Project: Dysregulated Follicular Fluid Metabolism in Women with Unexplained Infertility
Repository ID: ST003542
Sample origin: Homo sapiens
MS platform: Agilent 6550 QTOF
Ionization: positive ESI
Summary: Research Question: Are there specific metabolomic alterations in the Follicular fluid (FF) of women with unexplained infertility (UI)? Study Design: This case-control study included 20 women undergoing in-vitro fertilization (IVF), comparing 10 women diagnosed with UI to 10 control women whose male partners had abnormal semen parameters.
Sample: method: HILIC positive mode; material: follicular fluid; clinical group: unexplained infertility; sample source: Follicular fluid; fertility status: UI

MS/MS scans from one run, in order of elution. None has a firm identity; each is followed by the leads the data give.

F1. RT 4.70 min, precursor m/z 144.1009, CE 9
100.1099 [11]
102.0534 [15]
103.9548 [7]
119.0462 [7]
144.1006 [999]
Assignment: Composition C7H14NO2+; not identified further. This scan alone may not settle the call.

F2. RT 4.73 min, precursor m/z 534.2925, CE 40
104.1060 [999] <C5H14NO+>
112.8922 [43]
136.0359 [22]
Assignment: Likely the lipid LPC 16:0 (C24H50NO7P, [M+K]+). This scan alone may not settle the call.

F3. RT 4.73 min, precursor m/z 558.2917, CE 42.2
104.1058 [999] <C5H14NO+>
112.8944 [23]
131.0451 [21]
162.9537 [26]
265.1164 [29]
306.2081 [28]
Assignment: Likely the lipid LPC 18:2 (C26H50NO7P, [M+K]+). This ion alone may not settle the call.

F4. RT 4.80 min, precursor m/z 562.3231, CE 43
104.1058 [999] <C5H14NO+>
111.0897 [38]
112.1052 [31]
146.0765 [34]
268.0989 [24]
285.2439 [22]
286.0091 [22]
321.1462 [23]
352.1878 [23]
501.2433 [30]
Assignment: Likely the lipid LPC 18:0 (C26H54NO7P, [M+K]+). This ion alone may not settle the call.

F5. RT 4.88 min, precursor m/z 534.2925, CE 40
104.1051 [999] <C5H14NO+>
105.1120 [65]
112.8897 [66]
113.1066 [42]
114.0767 [86]
114.8911 [36]
115.0847 [65]
122.9223 [48]
140.1156 [78]
141.1014 [99]
143.0783 [37]
161.0567 [73]
185.0772 [44]
310.1393 [40]
Assignment: Likely the lipid LPC 16:0 (C24H50NO7P, [M+K]+). This ion alone may not settle the call.

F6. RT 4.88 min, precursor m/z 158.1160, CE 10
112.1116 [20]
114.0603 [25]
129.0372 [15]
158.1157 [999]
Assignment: Composition C8H16NO2+; not identified further. This scan alone may not settle the call.

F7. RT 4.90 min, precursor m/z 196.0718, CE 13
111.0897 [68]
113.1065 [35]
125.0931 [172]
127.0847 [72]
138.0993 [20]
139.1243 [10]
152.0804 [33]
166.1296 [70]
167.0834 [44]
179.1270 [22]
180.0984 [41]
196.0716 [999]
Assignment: Ion formula probably C8H15KNO2+. This ion alone may not settle the call.

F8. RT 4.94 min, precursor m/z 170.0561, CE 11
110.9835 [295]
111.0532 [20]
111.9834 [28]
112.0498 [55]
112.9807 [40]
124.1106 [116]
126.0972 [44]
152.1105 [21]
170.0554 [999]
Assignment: Precursor loses C3H9N to 110.9835. By mass alone: 112.0498 C4H6N3O+. No confident formula. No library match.

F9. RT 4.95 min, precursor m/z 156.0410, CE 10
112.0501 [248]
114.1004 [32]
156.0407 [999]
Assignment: Ion formula probably C5H11KNO2+. This ion alone may not settle the call.

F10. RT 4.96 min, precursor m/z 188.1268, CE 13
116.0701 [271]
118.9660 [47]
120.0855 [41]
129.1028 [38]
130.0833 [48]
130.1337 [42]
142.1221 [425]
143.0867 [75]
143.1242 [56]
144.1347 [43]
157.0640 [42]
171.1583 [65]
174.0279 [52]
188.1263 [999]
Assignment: Precursor loses CH2O2 to 142.1221. No confident formula. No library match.

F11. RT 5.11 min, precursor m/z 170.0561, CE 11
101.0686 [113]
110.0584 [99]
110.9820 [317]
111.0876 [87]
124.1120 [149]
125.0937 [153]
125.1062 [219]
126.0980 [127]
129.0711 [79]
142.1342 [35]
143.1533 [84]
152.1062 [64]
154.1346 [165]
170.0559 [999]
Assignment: Precursor loses C3H9N to 110.9820. No confident formula. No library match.

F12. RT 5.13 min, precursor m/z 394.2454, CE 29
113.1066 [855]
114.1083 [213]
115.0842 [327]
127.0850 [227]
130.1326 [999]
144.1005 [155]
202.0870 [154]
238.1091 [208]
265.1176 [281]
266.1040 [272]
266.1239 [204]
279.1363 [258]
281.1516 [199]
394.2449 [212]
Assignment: By mass alone: 144.1005 C7H14NO2+, 130.1326 C6H16N3+, 127.0850 C6H11N2O+, 113.1066 C6H13N2+. Candidate ion formulas, none certain: C16H36N5O4S+ (score 0.19, explains 58%). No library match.

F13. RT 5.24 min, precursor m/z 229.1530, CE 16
100.0925 [22]
106.0639 [25] <C7H8N+ (loss of C4H13NO3)>
113.1034 [42]
114.0532 [52] <C5H8NO2+ (loss of C6H13NO)>
114.0894 [26] <C6H12NO+ (loss of C5H9NO2)>
115.0894 [18]
116.0675 [20]
124.0724 [52]
140.1152 [16]
142.0843 [286] <C7H12NO2+ (loss of C4H9NO)>
143.0867 [19]
143.0991 [22]
170.0799 [20] <C8H12NO3+ (loss of C3H9N)>
229.1524 [999] <C11H21N2O3+ precursor>
Assignment: Tentatively Tmap, CC(C(=O)N1CCCC1C(=O)[O-])[N+](C)(C)C (C11H21N2O3, [M]+). This scan alone may not settle the call.
Possible structures for C11H20N2O3 [M]+ (probability): Tmap, CC(C(=O)N1CCCC1C(=O)[O-])[N+](C)(C)C 0.63; not listed 0.37

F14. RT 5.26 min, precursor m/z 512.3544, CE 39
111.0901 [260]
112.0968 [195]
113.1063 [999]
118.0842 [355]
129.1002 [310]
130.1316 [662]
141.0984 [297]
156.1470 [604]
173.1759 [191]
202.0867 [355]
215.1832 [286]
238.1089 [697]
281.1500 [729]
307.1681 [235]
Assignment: By mass alone: 113.1063 C6H13N2+, 111.0901 C6H11N2+. No confident formula. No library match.

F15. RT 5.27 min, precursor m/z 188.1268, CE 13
111.0897 [115]
113.1029 [49]
124.1094 [258]
130.1317 [104]
131.0480 [52]
142.1210 [999] <C8H16NO+ (loss of CH2O2)>
144.1249 [65]
147.1562 [64]
157.0635 [47]
161.0936 [129]
170.1151 [280] <C9H16NO2+ (loss of H2O)>
172.1065 [84]
174.0677 [47]
188.1263 [835] <C9H18NO3+ precursor>
Assignment: Ion C9H18NO3+, likely [M+H]+ of C9H17NO3; structure open.

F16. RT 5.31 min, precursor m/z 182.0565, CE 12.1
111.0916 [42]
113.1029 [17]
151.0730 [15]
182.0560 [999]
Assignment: Ion formula probably C7H13KNO2+. This ion alone may not settle the call.

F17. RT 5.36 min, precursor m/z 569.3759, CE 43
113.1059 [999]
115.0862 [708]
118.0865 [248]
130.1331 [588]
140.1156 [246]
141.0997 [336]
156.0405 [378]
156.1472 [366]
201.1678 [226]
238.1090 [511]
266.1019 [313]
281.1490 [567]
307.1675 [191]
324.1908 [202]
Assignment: By mass alone: 113.1059 C6H13N2+. No confident formula. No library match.

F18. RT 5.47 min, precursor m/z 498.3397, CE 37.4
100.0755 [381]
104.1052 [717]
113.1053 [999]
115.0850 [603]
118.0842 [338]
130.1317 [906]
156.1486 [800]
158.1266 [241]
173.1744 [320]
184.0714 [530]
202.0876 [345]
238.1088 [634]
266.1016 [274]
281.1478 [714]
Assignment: By mass alone: 173.1744 C8H21N4+. No confident formula. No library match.

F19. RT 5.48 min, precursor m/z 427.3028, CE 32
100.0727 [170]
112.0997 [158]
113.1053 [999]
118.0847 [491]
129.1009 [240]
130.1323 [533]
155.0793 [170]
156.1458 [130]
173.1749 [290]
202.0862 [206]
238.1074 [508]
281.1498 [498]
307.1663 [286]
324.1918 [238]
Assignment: By mass alone: 130.1323 C6H16N3+, 129.1009 C6H13N2O+, 118.0847 C5H12NO2+. No confident formula. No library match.

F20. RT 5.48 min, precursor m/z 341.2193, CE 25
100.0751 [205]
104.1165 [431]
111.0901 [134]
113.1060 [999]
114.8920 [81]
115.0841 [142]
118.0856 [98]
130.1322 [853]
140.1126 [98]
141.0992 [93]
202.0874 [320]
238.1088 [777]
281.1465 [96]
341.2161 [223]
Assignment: By mass alone: 130.1322 C6H16N3+, 113.1060 C6H13N2+, 100.0751 C5H10NO+. No confident formula. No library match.

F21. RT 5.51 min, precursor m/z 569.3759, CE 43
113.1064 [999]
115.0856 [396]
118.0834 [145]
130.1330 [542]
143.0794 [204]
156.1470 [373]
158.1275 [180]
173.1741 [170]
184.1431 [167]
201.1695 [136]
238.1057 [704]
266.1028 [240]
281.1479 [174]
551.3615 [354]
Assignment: By mass alone: 173.1741 C8H21N4+, 158.1275 C7H16N3O+, 130.1330 C6H16N3+, 115.0856 C5H11N2O+, 113.1064 C6H13N2+. No confident formula. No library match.

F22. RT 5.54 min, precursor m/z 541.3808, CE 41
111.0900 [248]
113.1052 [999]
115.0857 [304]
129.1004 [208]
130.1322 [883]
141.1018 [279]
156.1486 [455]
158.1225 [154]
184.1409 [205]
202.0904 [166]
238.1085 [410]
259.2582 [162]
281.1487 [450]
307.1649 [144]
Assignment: By mass alone: 130.1322 C6H16N3+, 115.0857 C5H11N2O+. No confident formula. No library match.

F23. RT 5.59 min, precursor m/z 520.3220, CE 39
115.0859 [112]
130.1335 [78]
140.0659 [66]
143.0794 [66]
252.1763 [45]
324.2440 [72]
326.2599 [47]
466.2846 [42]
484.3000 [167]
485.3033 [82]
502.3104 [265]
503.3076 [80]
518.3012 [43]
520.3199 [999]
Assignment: Precursor loses H2O to 502.3104, 2 H2O to 484.3000. By mass alone: 115.0859 C5H11N2O+. No confident formula. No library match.

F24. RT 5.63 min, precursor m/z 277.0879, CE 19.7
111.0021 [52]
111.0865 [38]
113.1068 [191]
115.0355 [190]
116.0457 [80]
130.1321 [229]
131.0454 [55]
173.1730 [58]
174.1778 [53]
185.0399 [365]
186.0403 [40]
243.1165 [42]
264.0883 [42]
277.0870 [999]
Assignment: Precursor loses C6H10O5 to 115.0355. No confident formula. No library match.

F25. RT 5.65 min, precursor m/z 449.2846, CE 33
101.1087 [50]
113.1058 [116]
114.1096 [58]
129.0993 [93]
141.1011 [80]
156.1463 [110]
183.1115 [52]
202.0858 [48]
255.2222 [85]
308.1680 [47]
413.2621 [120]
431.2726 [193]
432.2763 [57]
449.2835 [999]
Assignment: Precursor loses H2O to 431.2726, 2 H2O to 413.2621. By mass alone: 141.1011 C7H13N2O+, 113.1058 C6H13N2+. No confident formula. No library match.

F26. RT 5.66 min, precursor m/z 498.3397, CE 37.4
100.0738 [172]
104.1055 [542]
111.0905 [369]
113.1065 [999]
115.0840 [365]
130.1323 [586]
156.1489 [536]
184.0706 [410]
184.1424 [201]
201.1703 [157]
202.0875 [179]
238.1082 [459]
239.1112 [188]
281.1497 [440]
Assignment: By mass alone: 130.1323 C6H16N3+, 113.1065 C6H13N2+, 111.0905 C6H11N2+. No confident formula. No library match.

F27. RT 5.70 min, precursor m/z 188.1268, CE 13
110.0570 [21]
128.1051 [999] <C7H14NO+ (loss of C2H4O2)>
129.1101 [79]
142.1217 [34]
188.1262 [560] <C9H18NO3+ precursor>
Assignment: Ion C9H18NO3+, likely [M+H]+ of C9H17NO3; structure open.

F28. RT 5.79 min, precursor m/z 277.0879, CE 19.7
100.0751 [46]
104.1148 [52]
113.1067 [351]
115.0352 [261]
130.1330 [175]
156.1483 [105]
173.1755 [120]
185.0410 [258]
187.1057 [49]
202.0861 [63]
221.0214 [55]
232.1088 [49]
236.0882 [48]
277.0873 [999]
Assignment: Precursor loses C6H10O5 to 115.0352. No confident formula. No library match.

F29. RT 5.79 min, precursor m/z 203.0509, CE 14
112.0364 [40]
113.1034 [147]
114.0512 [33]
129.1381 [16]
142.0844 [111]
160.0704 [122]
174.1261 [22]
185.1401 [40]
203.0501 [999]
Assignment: No confident formula. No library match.
